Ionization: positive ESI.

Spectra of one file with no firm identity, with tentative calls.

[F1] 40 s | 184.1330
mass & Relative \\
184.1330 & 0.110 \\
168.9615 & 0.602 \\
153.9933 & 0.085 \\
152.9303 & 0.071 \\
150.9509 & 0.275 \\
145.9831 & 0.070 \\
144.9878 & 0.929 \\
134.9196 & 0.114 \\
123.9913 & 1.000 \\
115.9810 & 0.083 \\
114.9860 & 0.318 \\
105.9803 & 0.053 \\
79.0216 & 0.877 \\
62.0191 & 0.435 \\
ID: Composition C10H18NO2+; not identified further. May be an in-source fragment. Some main peaks are unassigned, so the spectrum may be mixed.

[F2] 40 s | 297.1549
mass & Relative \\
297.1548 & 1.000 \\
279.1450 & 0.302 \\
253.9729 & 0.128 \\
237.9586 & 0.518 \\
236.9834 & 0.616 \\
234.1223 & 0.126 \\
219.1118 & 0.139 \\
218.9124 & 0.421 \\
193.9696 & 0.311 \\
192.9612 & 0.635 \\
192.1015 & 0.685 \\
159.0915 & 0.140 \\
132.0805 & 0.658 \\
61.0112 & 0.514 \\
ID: Neutral losses: H2O to 279.1450. By mass alone: 159.0915 C10H11N2+, 132.0805 C9H10N+. Formula: undetermined. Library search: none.

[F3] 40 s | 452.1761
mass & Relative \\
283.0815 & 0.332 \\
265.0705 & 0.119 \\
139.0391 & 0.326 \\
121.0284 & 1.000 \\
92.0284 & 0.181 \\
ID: Tentatively O=C(OCC1OC(OCC(O)C(O)C(O)CO)C(O)C(O)C1O)c1ccc(O)cc1 or a related isomer (C18H26O12, [M+NH4]+).
Possible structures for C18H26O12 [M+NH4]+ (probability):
- O=C(OCC1OC(OCC(O)C(O)C(O)CO)C(O)C(O)C1O)c1ccc(O)cc1: 41%
- other: 59%
Annotated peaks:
- 121.0284 = C7H5O2+
- 139.0391 = C7H7O3+

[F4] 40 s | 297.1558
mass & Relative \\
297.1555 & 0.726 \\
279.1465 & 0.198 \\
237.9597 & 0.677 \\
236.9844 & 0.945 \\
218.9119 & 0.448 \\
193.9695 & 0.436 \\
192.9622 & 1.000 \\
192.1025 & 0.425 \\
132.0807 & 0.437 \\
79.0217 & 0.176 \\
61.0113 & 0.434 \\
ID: Neutral losses: H2O to 279.1465. By mass alone: 132.0807 C9H10N+. Formula: undetermined. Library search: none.

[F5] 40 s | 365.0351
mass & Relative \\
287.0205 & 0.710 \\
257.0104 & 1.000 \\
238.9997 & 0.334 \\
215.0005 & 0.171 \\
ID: Ion formula probably C12H14N4NaO4S2+.
Annotated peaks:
- 215.0005 = C7H4N4NaOS+
- 257.0104 = C9H6N4NaO2S+
- 287.0205 = C10H8N4NaO3S+

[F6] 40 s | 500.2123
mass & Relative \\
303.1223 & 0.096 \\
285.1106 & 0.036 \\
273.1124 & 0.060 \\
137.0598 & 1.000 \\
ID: Tentatively COc1cc(C(CO)C(O)c2ccc(OC3OC(CO)C(O)C(O)C3O)c(OC)c2)ccc1O or a related isomer (C23H30O11, [M+NH4]+).
Possible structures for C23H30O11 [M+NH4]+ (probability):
- Hovetrichoside A, COc1cc(C(CO)C(OC2OC(CO)C(O)C(O)C2O)c2ccc(O)c(OC)c2)ccc1O: 12%
- COc1cc(C(CO)C(O)c2ccc(OC3OC(CO)C(O)C(O)C3O)c(OC)c2)ccc1O: 11%
- other: 77%
Annotated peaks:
- 137.0598 = C8H9O2+
- 273.1124 = C16H17O4+
- 303.1223 = C17H19O5+

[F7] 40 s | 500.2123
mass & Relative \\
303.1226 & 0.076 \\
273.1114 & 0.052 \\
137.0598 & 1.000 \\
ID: Tentatively COc1cc(C(CO)C(O)c2ccc(OC3OC(CO)C(O)C(O)C3O)c(OC)c2)ccc1O or a related isomer (C23H30O11, [M+NH4]+).
Possible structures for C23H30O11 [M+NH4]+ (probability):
- Hovetrichoside A, COc1cc(C(CO)C(OC2OC(CO)C(O)C(O)C2O)c2ccc(O)c(OC)c2)ccc1O: 12%
- COc1cc(C(CO)C(O)c2ccc(OC3OC(CO)C(O)C(O)C3O)c(OC)c2)ccc1O: 11%
- other: 77%
Annotated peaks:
- 137.0598 = C8H9O2+
- 273.1114 = C16H17O4+
- 303.1226 = C17H19O5+

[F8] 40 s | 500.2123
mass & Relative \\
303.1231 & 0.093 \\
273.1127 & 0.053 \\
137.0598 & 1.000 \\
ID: Tentatively COc1cc(C(CO)C(O)c2ccc(OC3OC(CO)C(O)C(O)C3O)c(OC)c2)ccc1O or a related isomer (C23H30O11, [M+NH4]+).
Possible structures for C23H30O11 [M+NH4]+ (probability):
- Hovetrichoside A, COc1cc(C(CO)C(OC2OC(CO)C(O)C(O)C2O)c2ccc(O)c(OC)c2)ccc1O: 12%
- COc1cc(C(CO)C(O)c2ccc(OC3OC(CO)C(O)C(O)C3O)c(OC)c2)ccc1O: 11%
- other: 77%
Annotated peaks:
- 137.0598 = C8H9O2+
- 273.1127 = C16H17O4+
- 303.1231 = C17H19O5+

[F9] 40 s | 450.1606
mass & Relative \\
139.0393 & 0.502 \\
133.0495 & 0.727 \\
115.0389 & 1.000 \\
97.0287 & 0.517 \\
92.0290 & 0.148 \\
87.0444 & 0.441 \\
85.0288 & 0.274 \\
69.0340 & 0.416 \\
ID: Tentatively O=C(O)c1ccc(OC2OC(COC3OCC(O)(CO)C3O)C(O)C(O)C2O)cc1 or a related isomer (C18H24O12, [M+NH4]+).
Possible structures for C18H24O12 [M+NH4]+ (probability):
- Apiosylglucosyl 4-hydroxybenzoate, O=C(OC1OC(COC2OCC(O)(CO)C2O)C(O)C(O)C1O)c1ccc(O)cc1: 24%
- O=C(O)c1ccc(OC2OC(COC3OCC(O)(CO)C3O)C(O)C(O)C2O)cc1: 10%
- O=C(O)c1ccc(OC2OC(CO)C(O)C(O)C2OC2OCC(O)(CO)C2O)cc1 (in silico): 5%
- other: 61%
Annotated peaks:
- 69.0340 = C4H5O+
- 85.0288 = C4H5O2+
- 87.0444 = C4H7O2+
- 97.0287 = C5H5O2+
- 115.0389 = C5H7O3+
- 133.0495 = C5H9O4+
- 139.0393 = C7H7O3+

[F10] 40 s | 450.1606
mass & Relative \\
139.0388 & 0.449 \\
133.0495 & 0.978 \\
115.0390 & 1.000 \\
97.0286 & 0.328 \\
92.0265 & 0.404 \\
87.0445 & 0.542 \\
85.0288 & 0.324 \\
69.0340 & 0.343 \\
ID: Tentatively O=C(O)c1ccc(OC2OC(COC3OCC(O)(CO)C3O)C(O)C(O)C2O)cc1 or a related isomer (C18H24O12, [M+NH4]+).
Possible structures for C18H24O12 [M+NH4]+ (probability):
- Apiosylglucosyl 4-hydroxybenzoate, O=C(OC1OC(COC2OCC(O)(CO)C2O)C(O)C(O)C1O)c1ccc(O)cc1: 24%
- O=C(O)c1ccc(OC2OC(COC3OCC(O)(CO)C3O)C(O)C(O)C2O)cc1: 10%
- O=C(O)c1ccc(OC2OC(CO)C(O)C(O)C2OC2OCC(O)(CO)C2O)cc1 (in silico): 5%
- other: 61%
Annotated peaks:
- 69.0340 = C4H5O+
- 85.0288 = C4H5O2+
- 87.0445 = C4H7O2+
- 92.0265 = C6H4O+•
- 97.0286 = C5H5O2+
- 115.0390 = C5H7O3+
- 133.0495 = C5H9O4+
- 139.0388 = C7H7O3+

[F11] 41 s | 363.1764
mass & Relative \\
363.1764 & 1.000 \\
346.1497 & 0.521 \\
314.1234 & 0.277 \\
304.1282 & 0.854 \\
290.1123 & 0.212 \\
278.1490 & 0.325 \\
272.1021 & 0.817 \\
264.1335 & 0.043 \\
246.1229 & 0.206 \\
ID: Neutral losses: NH3 to 346.1497. Candidate ion formulas, none certain: C16H31N2O3S2+ (86% of fragment height). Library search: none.

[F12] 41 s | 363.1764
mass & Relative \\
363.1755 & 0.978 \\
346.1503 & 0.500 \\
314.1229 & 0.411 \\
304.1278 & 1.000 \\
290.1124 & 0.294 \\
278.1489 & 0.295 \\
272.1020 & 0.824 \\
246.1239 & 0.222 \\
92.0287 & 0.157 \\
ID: Neutral losses: NH3 to 346.1503. Candidate ion formulas, none certain: C16H31N2O3S2+ (79% of fragment height). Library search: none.

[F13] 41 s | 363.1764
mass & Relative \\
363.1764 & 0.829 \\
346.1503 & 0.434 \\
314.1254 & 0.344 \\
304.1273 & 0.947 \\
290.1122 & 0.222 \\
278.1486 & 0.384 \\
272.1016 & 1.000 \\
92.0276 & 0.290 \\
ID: Neutral losses: NH3 to 346.1503. Candidate ion formulas, none certain: C16H31N2O3S2+ (89% of fragment height). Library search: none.

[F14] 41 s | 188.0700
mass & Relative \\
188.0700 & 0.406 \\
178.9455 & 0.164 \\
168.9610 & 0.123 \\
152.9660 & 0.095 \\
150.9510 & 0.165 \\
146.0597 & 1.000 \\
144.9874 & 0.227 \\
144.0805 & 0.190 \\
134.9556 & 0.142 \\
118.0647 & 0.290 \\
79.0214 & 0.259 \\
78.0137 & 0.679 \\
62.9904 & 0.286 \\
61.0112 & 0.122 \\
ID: Ion formula probably C11H10NO2+. Some main peaks are unassigned, so the spectrum may be mixed.

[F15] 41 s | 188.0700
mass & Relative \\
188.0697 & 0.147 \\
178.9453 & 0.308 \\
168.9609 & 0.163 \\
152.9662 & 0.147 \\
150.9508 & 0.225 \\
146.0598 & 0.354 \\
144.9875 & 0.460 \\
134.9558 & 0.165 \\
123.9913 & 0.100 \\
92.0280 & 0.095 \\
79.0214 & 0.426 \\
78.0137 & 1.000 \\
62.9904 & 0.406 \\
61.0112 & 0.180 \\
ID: Composition C11H10NO2+; not identified further. Some main peaks are unassigned, so the spectrum may be mixed.

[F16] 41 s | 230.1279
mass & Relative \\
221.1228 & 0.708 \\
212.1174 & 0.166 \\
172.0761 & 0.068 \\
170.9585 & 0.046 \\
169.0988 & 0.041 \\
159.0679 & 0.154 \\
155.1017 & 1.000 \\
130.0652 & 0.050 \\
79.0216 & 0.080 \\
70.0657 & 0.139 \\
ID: Neutral losses: H2O to 212.1174. By mass alone: 130.0652 C9H8N+. Formula: undetermined. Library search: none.

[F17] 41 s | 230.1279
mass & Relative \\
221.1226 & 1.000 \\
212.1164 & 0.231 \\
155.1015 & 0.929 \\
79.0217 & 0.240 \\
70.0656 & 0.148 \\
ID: Neutral losses: H2O to 212.1164. By mass alone: 70.0656 C4H8N+. Formula: undetermined. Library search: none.

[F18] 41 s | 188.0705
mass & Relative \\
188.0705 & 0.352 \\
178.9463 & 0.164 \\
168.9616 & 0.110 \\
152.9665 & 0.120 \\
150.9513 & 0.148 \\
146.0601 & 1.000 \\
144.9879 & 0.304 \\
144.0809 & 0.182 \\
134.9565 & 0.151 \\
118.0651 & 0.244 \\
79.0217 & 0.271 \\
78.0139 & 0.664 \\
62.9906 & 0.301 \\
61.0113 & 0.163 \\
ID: Composition C11H10NO2+; not identified further. Some main peaks are unassigned, so the spectrum may be mixed.

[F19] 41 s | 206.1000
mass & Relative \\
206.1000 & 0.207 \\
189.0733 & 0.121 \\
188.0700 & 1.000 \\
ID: Tentatively Tryptophan, NC(Cc1c[nH]c2ccccc12)C(=O)O (C11H12N2O2, [M+H]+). The selected precursor is its M+1 isotope peak.

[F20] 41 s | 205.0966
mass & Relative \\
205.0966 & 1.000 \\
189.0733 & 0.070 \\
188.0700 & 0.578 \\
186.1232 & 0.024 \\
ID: Likely Tryptophan, NC(Cc1c[nH]c2ccccc12)C(=O)O (C11H12N2O2, [M+H]+). Class: Indoles and derivatives. This scan alone may not settle the call.
Possible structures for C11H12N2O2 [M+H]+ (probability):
- Tryptophan, NC(Cc1c[nH]c2ccccc12)C(=O)O: 78%
- other: 22%
Annotated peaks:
- 188.0700 = C11H10NO2+
- 205.0966 = C11H13N2O2+ (precursor)

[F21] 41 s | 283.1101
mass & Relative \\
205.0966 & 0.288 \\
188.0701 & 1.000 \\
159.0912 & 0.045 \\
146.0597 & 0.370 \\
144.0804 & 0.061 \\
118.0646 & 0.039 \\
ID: By mass alone: 146.0597 C9H8NO+, 144.0804 C10H10N+. Candidate ion formulas, none certain: C13H19N2O3S+ (100% of fragment height). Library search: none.

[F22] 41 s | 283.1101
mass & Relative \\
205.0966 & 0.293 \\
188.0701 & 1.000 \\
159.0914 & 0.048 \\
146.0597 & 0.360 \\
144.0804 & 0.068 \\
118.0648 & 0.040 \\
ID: By mass alone: 146.0597 C9H8NO+, 144.0804 C10H10N+. Candidate ion formulas, none certain: C13H19N2O3S+ (100% of fragment height). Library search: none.

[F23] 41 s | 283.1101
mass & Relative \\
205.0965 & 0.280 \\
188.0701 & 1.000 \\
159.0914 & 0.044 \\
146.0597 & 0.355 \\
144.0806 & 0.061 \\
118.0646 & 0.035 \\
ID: By mass alone: 146.0597 C9H8NO+, 144.0806 C10H10N+. Candidate ion formulas, none certain: C13H19N2O3S+ (95% of fragment height). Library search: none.

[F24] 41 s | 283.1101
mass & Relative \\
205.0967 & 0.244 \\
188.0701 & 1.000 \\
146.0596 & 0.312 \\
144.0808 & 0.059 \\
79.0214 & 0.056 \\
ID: By mass alone: 146.0596 C9H8NO+, 144.0808 C10H10N+. Candidate ion formulas, none certain: C13H19N2O3S+ (100% of fragment height). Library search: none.

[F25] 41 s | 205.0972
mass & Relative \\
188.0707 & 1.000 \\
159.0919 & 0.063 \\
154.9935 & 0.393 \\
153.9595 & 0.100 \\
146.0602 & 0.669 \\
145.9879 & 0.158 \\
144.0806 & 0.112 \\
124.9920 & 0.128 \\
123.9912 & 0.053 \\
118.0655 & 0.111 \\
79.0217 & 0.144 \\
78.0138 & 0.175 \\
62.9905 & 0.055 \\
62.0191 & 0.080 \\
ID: Tentatively Tryptophan, NC(Cc1c[nH]c2ccccc12)C(=O)O or a related isomer (C11H12N2O2, [M+H]+).
Possible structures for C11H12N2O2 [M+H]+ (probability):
- Tryptophan, NC(Cc1c[nH]c2ccccc12)C(=O)O: 47%
- 2-(1H-indol-3-ylmethylamino)acetic acid, O=C(O)CNCc1c[nH]c2ccccc12: 4%
- other: 49%
Annotated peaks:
- 118.0655 = C8H8N+
- 144.0806 = C10H10N+
- 146.0602 = C9H8NO+
- 159.0919 = C10H11N2+
- 188.0707 = C11H10NO2+

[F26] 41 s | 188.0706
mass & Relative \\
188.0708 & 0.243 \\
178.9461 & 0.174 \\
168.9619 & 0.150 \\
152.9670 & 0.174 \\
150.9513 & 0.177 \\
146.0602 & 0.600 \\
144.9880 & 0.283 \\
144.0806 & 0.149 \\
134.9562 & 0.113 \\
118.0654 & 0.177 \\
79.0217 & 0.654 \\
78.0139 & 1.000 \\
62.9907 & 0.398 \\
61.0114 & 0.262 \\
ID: Composition C11H10NO2+; not identified further. Some main peaks are unassigned, so the spectrum may be mixed.

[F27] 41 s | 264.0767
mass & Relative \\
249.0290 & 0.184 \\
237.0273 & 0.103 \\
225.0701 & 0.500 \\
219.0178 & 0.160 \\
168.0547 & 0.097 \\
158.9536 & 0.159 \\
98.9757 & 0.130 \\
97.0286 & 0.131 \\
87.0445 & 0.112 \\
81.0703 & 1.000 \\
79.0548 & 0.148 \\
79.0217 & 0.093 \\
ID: By mass alone: 87.0445 C4H7O2+, 81.0703 C6H9+, 79.0548 C6H7+. Formula: undetermined. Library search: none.

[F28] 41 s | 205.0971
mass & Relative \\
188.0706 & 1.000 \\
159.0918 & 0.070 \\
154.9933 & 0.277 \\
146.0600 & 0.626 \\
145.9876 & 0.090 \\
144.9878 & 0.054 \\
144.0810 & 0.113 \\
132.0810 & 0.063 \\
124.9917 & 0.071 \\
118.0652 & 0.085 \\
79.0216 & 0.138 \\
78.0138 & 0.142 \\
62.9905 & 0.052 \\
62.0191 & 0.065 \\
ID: Likely Tryptophan, NC(Cc1c[nH]c2ccccc12)C(=O)O (C11H12N2O2, [M+H]+). Class: Indoles and derivatives.
Possible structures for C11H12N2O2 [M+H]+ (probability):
- Tryptophan, NC(Cc1c[nH]c2ccccc12)C(=O)O: 80%
- other: 20%
Annotated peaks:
- 118.0652 = C8H8N+
- 132.0810 = C9H10N+
- 144.0810 = C10H10N+
- 146.0600 = C9H8NO+
- 159.0918 = C10H11N2+ tryptophan immonium
- 188.0706 = C11H10NO2+

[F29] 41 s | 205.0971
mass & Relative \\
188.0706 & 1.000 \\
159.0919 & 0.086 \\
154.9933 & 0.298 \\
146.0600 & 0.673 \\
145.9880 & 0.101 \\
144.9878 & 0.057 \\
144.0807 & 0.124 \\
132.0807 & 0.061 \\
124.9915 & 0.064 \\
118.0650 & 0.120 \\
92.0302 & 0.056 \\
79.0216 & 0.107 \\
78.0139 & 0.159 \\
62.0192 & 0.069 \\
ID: Ion C11H13N2O2+, likely [M+H]+ of C11H12N2O2; structure open. This scan alone may not settle the call.
Possible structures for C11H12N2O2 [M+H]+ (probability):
- Tryptophan, NC(Cc1c[nH]c2ccccc12)C(=O)O: 42%
- 2-(1H-indol-3-ylmethylamino)acetic acid, O=C(O)CNCc1c[nH]c2ccccc12: 3%
- other: 55%
Annotated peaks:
- 118.0650 = C8H8N+
- 132.0807 = C9H10N+
- 144.0807 = C10H10N+
- 146.0600 = C9H8NO+
- 159.0919 = C10H11N2+
- 188.0706 = C11H10NO2+
